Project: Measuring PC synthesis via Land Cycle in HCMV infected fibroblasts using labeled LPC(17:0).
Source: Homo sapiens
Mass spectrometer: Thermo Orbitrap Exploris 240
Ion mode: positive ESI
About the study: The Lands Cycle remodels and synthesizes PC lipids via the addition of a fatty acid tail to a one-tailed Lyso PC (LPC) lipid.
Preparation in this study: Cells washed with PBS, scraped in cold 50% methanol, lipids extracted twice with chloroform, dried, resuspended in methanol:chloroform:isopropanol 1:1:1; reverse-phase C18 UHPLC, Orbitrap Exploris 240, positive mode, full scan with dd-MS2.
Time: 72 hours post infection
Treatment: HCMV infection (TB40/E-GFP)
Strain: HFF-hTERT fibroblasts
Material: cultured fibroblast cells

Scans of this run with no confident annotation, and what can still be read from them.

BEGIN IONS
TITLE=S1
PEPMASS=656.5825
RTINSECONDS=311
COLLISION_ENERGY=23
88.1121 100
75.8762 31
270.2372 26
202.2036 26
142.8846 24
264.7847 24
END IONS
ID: Tentative composition C39H78NO6+. A better scan would help confirm this. Much of the strong signal is not assigned to this ion.

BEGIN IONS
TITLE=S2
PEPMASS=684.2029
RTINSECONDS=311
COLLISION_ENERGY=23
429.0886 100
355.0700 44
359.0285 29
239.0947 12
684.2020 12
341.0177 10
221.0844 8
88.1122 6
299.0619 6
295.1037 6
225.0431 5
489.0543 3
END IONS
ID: Reads as siloxane background ion. The spectrum may be mixed.

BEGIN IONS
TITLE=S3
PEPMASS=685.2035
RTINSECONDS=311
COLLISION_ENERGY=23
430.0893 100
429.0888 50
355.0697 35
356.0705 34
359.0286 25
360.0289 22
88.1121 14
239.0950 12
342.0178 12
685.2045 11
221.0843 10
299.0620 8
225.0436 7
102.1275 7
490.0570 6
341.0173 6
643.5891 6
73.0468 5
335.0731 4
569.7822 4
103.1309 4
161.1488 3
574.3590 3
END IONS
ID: Reads as siloxane background ion. The spectrum may be mixed.

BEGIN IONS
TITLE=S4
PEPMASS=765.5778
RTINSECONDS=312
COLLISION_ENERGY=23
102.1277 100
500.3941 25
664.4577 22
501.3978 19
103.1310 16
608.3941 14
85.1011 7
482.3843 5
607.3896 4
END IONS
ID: Not annotated. The spectrum may be mixed.

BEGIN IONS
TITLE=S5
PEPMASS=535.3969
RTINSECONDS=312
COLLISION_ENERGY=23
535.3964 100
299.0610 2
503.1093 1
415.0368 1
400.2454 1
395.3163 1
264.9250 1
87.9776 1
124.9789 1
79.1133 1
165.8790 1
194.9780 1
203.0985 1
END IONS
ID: Reads as siloxane background ion. A better scan would help confirm this.

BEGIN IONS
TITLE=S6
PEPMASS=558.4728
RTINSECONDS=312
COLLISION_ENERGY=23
397.3309 100 C24H45O4+
369.2999 54 C22H41O4+
425.3618 6 C26H49O4+
127.1116 3
END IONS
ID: Tentative composition C32H64NO6+.

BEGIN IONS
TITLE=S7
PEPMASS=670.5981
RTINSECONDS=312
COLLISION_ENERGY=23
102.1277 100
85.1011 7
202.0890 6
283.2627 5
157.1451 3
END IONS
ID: Tentative formulas, best first: C40H80NO6+, score 0.88. If C40H80NO6+: fragments: 283.2627 C18H35O2+, 85.1011 C6H13+.

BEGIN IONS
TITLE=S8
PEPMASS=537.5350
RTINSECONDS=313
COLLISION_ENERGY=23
299.3057 100 C18H39N2O+
537.5345 91 precursor
281.2950 78 C18H37N2+
282.2790 49 C18H36NO+
401.2448 11
519.5231 5 C34H67N2O+ loss of H2O
END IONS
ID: Tentatively N-[2-(hexadecanoylamino)ethyl]hexadecanamide, CCCCCCCCCCCCCCCC(=O)NCCNC(=O)CCCCCCCCCCCCCCC or a related isomer (C34H68N2O2, [M+H]+). Likely class: Fatty Acyls.
Candidates for C34H68N2O2 [M+H]+, with the chance of each: N-[2-(hexadecanoylamino)ethyl]hexadecanamide, CCCCCCCCCCCCCCCC(=O)NCCNC(=O)CCCCCCCCCCCCCCC, p=0.41; 2-hexyl-N-[2-(2-hexyldecanoylamino)ethyl]decanamide, CCCCCCCCC(CCCCCC)C(=O)NCCNC(=O)C(CCCCCC)CCCCCCCC, p=0.04; not listed, p=0.55

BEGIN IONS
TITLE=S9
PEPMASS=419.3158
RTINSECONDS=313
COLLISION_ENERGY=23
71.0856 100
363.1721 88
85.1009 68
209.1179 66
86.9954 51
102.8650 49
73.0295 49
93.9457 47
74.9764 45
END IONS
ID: C26H43O4+; most likely C26H42O4 as [M+H]+. No structure assigned.

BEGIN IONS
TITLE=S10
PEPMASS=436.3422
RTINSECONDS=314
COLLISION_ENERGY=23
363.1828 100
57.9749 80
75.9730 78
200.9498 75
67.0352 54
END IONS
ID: Tentative composition C26H46NO4+. Much of the strong signal is not assigned to this ion.

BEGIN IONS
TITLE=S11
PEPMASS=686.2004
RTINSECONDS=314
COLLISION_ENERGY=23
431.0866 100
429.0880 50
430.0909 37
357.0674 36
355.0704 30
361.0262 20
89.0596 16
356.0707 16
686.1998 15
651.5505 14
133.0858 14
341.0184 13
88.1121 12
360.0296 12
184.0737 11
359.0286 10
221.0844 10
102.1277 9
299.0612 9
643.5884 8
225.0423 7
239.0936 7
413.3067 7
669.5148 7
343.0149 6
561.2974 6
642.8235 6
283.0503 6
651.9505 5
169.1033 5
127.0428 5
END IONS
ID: Unknown.

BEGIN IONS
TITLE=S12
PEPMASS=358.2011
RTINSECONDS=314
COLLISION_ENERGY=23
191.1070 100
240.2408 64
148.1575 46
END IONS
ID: Composition C21H28NO4+; not identified further.

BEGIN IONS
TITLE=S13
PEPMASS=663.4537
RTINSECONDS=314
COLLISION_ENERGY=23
607.3907 100 C38H56O4P+ loss of C4H8
551.3282 78 C34H48O4P+
663.4533 39 precursor
495.2657 23 C30H40O4P+
608.3942 4
END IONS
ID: Likely Tris(2,4-di-tert-butylphenyl)phosphate, CC(C)(C)c1ccc(OP(=O)(Oc2ccc(C(C)(C)C)cc2C(C)(C)C)Oc2ccc(C(C)(C)C)cc2C(C)(C)C)c(C(C)(C)C)c1 (C42H63O4P, [M+H]+). Likely class: Organic phosphoric acids and derivatives.
Candidates for C42H63O4P [M+H]+, with the chance of each: Tris(2,4-di-tert-butylphenyl)phosphate, CC(C)(C)c1ccc(OP(=O)(Oc2ccc(C(C)(C)C)cc2C(C)(C)C)Oc2ccc(C(C)(C)C)cc2C(C)(C)C)c(C(C)(C)C)c1, p=0.78; not listed, p=0.22

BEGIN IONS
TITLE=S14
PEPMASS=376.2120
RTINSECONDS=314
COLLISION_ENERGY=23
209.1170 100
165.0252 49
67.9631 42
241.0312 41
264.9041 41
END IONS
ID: Tentative composition C21H30NO5+. A better scan would help confirm this.

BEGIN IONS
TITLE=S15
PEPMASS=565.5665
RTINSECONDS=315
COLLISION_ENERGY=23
565.5662 100 precursor
299.3057 52 C18H39N2O+
327.3371 48 C20H43N2O+
309.3264 34 C20H41N2+
281.2951 31 C18H37N2+
310.3105 24 C20H40NO+
282.2791 22 C18H36NO+
547.5555 7 C36H71N2O+ loss of H2O
END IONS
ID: Likely N-[2-(hexadecanoylamino)ethyl]octadecanamide, CCCCCCCCCCCCCCCCCC(=O)NCCNC(=O)CCCCCCCCCCCCCCC or a close isomer (C36H72N2O2, [M+H]+).
Candidates for C36H72N2O2 [M+H]+, with the chance of each: N-[2-(hexadecanoylamino)ethyl]octadecanamide, CCCCCCCCCCCCCCCCCC(=O)NCCNC(=O)CCCCCCCCCCCCCCC, p=0.71; not listed, p=0.29
